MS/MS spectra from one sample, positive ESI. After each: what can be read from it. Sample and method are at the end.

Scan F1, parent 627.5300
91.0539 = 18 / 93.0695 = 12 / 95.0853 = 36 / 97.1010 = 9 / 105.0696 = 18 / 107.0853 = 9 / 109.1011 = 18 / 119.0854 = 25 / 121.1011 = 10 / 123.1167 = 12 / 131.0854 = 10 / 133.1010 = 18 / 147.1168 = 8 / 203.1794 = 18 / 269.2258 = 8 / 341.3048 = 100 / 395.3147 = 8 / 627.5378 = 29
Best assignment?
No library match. No formula scored well. Small ions: 147.1168 C11H15+, 133.1010 C10H13+, 131.0854 C10H11+, 123.1167 C9H15+, 121.1011 C9H13+, 119.0854 C9H11+, 109.1011 C8H13+, 107.0853 C8H11+, 105.0696 C8H9+, 97.1010 C7H13+, 95.0853 C7H11+, 93.0695 C7H9+, 91.0539 C7H7+. Possible markers: 91.0539 (benzyl or tropylium). Observed at 15.8 min.

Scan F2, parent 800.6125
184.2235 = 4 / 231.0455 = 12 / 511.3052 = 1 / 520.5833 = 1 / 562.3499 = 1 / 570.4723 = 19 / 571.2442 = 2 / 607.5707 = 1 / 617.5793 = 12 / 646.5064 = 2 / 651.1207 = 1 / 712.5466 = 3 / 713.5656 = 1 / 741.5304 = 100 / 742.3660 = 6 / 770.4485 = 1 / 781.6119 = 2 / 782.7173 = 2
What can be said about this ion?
Ion formula probably C45H87NO8P+. This scan alone may not settle the call. Observed at 16.2 min.

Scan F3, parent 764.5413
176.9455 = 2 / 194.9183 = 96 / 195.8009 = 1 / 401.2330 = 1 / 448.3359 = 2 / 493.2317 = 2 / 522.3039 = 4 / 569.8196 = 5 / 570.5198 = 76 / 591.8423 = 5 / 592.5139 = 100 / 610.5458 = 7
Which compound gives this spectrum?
A weak lead: PS 34:0, C40H78NO10P, [M+H]+. This scan alone may not settle the call. Confidence 0.68. Observed at 16.2 min.
Fragment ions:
  m/z 592.5139 C33H70NO7+

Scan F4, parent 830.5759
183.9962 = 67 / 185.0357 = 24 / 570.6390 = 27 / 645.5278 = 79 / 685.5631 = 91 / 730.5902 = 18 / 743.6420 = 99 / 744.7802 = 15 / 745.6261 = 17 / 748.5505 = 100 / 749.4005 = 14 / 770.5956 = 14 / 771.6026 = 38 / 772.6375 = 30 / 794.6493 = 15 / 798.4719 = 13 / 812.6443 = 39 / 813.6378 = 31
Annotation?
Ion formula probably C48H80NO10+. Another ion of the same compound would help confirm this. Some main peaks are unassigned, so the spectrum may be mixed. Observed at 15.8 min.

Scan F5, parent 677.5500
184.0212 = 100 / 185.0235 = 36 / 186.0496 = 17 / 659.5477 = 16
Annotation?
Ion formula probably C37H76N2O6P+. What was isolated is the M+2 isotope of that ion. Observed at 16.2 min.

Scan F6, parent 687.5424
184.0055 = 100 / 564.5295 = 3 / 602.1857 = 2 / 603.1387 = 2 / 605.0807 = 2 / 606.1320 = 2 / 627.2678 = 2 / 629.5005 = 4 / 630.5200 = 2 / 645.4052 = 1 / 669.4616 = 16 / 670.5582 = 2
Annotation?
The ion is C38H76N2O6P+. This scan alone may not settle the call. Observed at 15.5 min.

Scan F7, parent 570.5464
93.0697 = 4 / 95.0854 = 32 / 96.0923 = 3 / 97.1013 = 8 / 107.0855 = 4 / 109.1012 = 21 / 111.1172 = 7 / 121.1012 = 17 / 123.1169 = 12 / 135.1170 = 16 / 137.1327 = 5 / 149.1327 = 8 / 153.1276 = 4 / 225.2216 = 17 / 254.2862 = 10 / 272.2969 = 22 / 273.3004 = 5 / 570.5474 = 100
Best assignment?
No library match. No formula scored well. Small ions: 153.1276 C10H17O+, 149.1327 C11H17+, 137.1327 C10H17+, 135.1170 C10H15+, 123.1169 C9H15+, 121.1012 C9H13+, 111.1172 C8H15+, 109.1012 C8H13+, 107.0855 C8H11+, 97.1013 C7H13+, 95.0854 C7H11+, 93.0697 C7H9+. Observed at 16.2 min.

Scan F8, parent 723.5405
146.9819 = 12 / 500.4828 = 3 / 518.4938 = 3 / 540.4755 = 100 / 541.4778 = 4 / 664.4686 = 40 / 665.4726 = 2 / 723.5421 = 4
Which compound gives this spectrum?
A weak lead: SM 34:2;O2, C39H77N2O6P, [M+Na]+. Confidence 0.54. Observed at 16.4 min.
Fragment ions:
  m/z 723.5421 C39H77N2NaO6P+ (precursor)
  m/z 664.4686 C36H68NNaO6P+
  m/z 540.4755 C34H63NNaO2+
  m/z 146.9819 C2H5NaO4P+

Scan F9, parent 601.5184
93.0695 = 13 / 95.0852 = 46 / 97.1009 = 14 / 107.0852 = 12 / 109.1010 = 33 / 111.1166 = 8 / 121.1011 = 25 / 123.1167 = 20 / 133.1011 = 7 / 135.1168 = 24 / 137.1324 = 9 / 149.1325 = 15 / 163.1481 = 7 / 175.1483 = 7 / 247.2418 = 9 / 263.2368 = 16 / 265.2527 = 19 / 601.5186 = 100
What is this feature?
C39H69O4+; most likely C39H70O5 as [M+H-H2O]+. No structure assigned. Confidence 0.84. Observed at 15.6 min.
Fragment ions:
  m/z 601.5186 C39H69O4+ (precursor)
  m/z 265.2527 C18H33O+
  m/z 263.2368 C18H31O+
  m/z 247.2418 C18H31+
  m/z 175.1483 C13H19+
  m/z 163.1481 C12H19+
  m/z 149.1325 C11H17+
  m/z 137.1324 C10H17+
  m/z 135.1168 C10H15+
  m/z 133.1011 C10H13+
  m/z 123.1167 C9H15+
  m/z 121.1011 C9H13+
  m/z 111.1166 C8H15+
  m/z 109.1010 C8H13+
  m/z 107.0852 C8H11+
  m/z 97.1009 C7H13+
  m/z 95.0852 C7H11+
  m/z 93.0695 C7H9+

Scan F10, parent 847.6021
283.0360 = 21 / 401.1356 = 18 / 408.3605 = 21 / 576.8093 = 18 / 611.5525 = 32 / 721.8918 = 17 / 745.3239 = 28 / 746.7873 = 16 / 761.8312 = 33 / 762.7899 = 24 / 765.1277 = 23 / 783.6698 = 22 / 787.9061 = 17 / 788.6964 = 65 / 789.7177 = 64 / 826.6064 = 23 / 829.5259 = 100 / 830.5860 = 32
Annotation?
Ion formula probably C48H83N2O10+. This scan alone may not settle the call. Some main peaks are unassigned, so the spectrum may be mixed. Observed at 15.8 min.

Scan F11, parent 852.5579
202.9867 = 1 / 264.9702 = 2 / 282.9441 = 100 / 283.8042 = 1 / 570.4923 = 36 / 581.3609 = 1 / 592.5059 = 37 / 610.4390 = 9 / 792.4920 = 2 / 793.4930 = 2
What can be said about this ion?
Ion formula probably C48H79NNaO10+. Another ion of the same compound would help confirm this. Some main peaks are unassigned, so the spectrum may be mixed. Observed at 15.7 min.

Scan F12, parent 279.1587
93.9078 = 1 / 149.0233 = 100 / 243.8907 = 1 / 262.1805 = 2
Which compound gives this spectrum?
C16H23O4+; most likely C16H22O4 as [M+H]+. No structure assigned. Confidence 0.77. Observed at 15.9 min.
Fragment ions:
  m/z 149.0233 C8H5O3+
Chance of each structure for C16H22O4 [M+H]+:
  Dibutyl phthalate, CCCCOC(=O)c1ccccc1C(=O)OCCCC, p=27%
  Diisobutyl phthalate, CC(C)COC(=O)c1ccccc1C(=O)OCC(C)C, p=7%
  Octyl hydrogen phthalate, CCCCCCCCOC(=O)c1ccccc1C(=O)O, p=7%
  something else, p=59%

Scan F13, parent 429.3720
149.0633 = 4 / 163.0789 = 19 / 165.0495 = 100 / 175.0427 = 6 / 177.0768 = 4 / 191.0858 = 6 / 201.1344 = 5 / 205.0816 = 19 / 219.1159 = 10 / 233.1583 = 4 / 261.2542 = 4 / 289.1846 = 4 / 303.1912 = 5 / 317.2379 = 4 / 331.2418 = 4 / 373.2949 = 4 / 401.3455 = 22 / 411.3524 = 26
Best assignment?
The ion is C29H49O2+. This scan alone may not settle the call. Some main peaks are unassigned, so the spectrum may be mixed. Observed at 16.0 min.

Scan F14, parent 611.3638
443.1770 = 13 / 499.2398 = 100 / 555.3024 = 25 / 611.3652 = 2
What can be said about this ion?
Ion formula probably C40H52O3P+. Confidence 0.66. Observed at 16.6 min.
Fragment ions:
  m/z 611.3652 C40H52O3P+ (precursor)
  m/z 555.3024 C36H44O3P+
  m/z 499.2398 C32H36O3P+
  m/z 443.1770 C28H28O3P+
Chance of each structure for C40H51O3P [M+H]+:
  CC(C)(C)c1ccc(OP(Oc2ccc(-c3ccccc3)cc2)Oc2ccc(C(C)(C)C)cc2C(C)(C)C)c(C(C)(C)C)c1 (in silico), p=10%
  something else, p=90%

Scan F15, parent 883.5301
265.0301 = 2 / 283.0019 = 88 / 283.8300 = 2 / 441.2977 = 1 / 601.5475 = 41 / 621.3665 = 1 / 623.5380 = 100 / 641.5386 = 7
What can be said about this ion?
Ion formula probably C47H80O13P+. This scan alone may not settle the call. Confidence 0.82. Observed at 15.6 min.

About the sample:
Organism or sample type: Homo sapiens
Instrument: LTQ Velos ETD
Material: blood plasma
Clinical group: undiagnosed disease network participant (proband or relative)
Method: LC-MS/MS lipidomics, positive mode
Study: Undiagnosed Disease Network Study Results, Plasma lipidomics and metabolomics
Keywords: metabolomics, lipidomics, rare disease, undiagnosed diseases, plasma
